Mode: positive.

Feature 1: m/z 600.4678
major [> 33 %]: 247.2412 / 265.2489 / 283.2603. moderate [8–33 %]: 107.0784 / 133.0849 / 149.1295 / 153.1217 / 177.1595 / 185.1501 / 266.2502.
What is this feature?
Ion formula C30H66NO10+; adduct and structure open. A better scan would help confirm this. Some main peaks are unassigned, so the spectrum may be mixed. Eluted at 7.5 min.

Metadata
Study organism: Homo sapiens
MS platform: maXis
Preparation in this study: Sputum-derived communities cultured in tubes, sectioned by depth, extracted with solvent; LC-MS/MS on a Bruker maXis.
Material: sputum culture section
Title: 3D WinCF Tubes
